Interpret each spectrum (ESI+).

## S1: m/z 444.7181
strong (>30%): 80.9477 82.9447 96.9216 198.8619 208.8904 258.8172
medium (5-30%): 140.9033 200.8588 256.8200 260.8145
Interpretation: Reads as inorganic or metal-containing ion. Retention 1.5 min.

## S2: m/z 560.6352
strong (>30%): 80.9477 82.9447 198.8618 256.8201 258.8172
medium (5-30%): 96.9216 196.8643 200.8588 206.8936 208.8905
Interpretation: Reads as inorganic or metal-containing ion. Retention 1.5 min.

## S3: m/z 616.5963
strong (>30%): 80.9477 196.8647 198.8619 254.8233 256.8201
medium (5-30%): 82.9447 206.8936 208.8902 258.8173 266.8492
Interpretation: Reads as inorganic or metal-containing ion. Retention 1.5 min.

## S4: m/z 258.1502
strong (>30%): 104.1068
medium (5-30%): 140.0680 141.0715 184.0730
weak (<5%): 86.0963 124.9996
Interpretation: Ion formula probably C10H22N2NaO4+. The selected precursor is its M+1 isotope peak. Retention 1.7 min.

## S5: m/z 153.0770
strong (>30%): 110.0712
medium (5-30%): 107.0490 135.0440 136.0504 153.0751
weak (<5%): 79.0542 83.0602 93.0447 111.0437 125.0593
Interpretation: Ion C6H9N4O+, likely [M+H]+ of C6H8N4O; structure open. Retention 1.7 min.
Possible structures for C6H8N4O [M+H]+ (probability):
- pyrazin-2-ylmethylurea, NC(=O)NCc1cnccn1, p=22%
- something else, p=78%

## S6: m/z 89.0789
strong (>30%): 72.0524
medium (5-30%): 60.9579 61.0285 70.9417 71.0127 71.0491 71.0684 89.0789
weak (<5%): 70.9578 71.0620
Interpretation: Ion formula C4H10NO+; adduct and structure open. The selected precursor is its M+1 isotope peak. Retention 1.8 min.

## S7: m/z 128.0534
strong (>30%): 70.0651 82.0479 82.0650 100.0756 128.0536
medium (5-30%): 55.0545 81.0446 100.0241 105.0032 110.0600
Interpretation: Mass differences fit CH2O2 to 82.0479. Fragments with one fitting formula: 82.0650 C5H8N+, 70.0651 C4H8N+, 55.0545 C4H7+. Retention 1.9 min.

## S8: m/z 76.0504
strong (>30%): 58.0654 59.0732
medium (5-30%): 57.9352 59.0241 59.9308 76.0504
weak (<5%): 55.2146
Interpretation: Ion formula probably CH6N3O+. Some main peaks are unassigned, so the spectrum may be mixed. Retention 2.3 min.

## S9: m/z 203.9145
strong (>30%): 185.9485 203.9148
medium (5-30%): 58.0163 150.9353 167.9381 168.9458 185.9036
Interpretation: Reads as inorganic or metal-containing ion. Retention 2.3 min.

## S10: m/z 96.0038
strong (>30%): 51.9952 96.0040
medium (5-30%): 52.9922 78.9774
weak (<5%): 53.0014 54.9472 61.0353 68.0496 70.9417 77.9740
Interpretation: Ion CH4ClN2O+, likely [M+H]+ of CH3ClN2O; structure open. The selected precursor is its M+1 isotope peak. Retention 2.3 min.

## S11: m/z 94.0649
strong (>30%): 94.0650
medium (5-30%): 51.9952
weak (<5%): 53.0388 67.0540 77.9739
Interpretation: Ion formula C6H8N+; adduct and structure open. Retention 2.4 min.

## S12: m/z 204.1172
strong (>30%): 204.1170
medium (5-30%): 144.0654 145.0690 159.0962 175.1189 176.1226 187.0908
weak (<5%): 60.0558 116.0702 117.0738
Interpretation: Ion formula C7H15N4O3+; adduct and structure open. The selected precursor is its M+1 isotope peak. Retention 2.5 min.

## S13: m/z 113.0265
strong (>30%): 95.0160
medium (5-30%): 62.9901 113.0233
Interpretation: Ion formula probably C2H9O3S+. Retention 2.6 min.
Possible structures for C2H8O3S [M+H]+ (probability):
- CCS(O)(O)O, p=37%
- COS(C)(O)O, p=7%
- CS(C)(=O)(O)O, p=4%
- something else, p=52%

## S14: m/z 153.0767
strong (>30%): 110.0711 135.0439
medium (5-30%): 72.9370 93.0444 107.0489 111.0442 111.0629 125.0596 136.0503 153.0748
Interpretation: Ion C6H9N4O+, likely [M+H]+ of C6H8N4O; structure open. Retention 2.6 min.
Possible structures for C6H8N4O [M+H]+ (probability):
- pyrazin-2-ylmethylurea, NC(=O)NCc1cnccn1, p=22%
- something else, p=78%

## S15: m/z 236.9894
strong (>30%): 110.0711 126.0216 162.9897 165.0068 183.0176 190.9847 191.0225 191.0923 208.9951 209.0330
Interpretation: Mass differences fit CO to 208.9951, CH2O2 to 190.9847, C2H2O3 to 162.9897. Retention 2.7 min.

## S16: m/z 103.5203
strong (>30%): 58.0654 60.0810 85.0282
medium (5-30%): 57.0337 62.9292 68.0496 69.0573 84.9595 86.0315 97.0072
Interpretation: No annotation. Retention 2.7 min.

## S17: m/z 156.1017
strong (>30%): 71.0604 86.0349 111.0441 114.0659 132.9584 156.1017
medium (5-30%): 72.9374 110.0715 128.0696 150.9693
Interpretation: Ion C8H14NO2+, likely [M+H]+ of C8H13NO2; structure open. Retention 2.9 min.

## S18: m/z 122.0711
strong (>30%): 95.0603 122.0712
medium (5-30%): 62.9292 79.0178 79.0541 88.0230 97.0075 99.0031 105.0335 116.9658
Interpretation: Ion formula probably C6H8N3+. Possibly formed in the source. Retention 2.9 min.

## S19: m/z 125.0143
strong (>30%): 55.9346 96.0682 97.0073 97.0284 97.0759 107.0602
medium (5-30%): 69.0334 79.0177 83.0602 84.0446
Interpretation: Unassigned. Retention 3.0 min.

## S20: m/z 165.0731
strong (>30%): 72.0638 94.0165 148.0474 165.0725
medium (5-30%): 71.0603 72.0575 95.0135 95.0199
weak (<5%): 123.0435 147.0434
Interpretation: Ion C4H11ClN5+, likely [M+H]+ of C4H10ClN5; structure open. Class: Organonitrogen compounds. The selected precursor is its M+1 isotope peak. Retention 3.9 min.

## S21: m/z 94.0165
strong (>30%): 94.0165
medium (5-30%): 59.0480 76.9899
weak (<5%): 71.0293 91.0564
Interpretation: [M+H]+ of CH4ClN3; a weak lead is 2-chloroguanidine, NC(N)=NCl or something close to it. Class: Organonitrogen compounds. Retention 3.9 min.
Possible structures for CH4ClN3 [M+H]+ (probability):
- 2-chloroguanidine, NC(N)=NCl, p=33%
- N'-aminocarbamimidoyl chloride, NN=C(N)Cl, p=21%
- something else, p=46%

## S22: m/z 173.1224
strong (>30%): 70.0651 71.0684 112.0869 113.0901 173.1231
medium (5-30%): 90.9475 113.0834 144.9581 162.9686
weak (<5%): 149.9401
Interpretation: Ion formula C6H14N5O+; adduct and structure open. The selected precursor is its M+1 isotope peak. Retention 4.1 min.

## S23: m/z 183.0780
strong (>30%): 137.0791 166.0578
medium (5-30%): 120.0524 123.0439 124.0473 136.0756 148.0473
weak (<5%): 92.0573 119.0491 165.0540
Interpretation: Fragments with one fitting formula: 136.0756 C8H10NO+, 123.0439 C7H7O2+. Retention 4.6 min.

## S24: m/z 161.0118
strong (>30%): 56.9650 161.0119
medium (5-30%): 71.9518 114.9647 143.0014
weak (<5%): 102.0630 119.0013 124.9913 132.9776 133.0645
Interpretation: Mass differences fit H2O to 143.0014, 2 H2O to 124.9913. Retention 4.6 min.

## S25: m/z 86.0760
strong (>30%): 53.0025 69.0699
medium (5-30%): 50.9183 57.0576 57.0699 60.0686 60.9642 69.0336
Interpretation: Unknown. Retention 5.0 min.

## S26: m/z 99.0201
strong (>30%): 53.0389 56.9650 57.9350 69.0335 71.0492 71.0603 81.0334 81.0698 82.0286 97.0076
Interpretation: Not annotated. Retention 5.7 min.

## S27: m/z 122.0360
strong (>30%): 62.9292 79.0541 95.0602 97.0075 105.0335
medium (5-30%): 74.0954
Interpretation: No confident match or formula. Retention 5.7 min.

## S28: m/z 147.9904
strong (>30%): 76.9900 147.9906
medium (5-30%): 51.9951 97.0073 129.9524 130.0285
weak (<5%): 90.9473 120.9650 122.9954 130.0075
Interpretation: Ion C3H3ClN3O2+, likely [M+H]+ of C3H2ClN3O2; structure open. Retention 6.0 min.

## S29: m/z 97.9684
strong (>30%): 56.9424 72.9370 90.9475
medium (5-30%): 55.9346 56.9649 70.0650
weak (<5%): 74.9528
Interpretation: Reads as inorganic or metal-containing ion. Retention 6.0 min.

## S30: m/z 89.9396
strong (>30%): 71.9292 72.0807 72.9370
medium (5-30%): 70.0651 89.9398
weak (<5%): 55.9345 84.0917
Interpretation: Reads as inorganic or metal-containing ion. Retention 6.4 min.

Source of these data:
Source: Homo sapiens
Sample: material: plasma; method: LC-MS/MS positive, data-dependent MS2 setting IE2
Title: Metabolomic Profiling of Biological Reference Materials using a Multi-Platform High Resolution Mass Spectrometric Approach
Tags: Metabolomics, Biofluid
Accession: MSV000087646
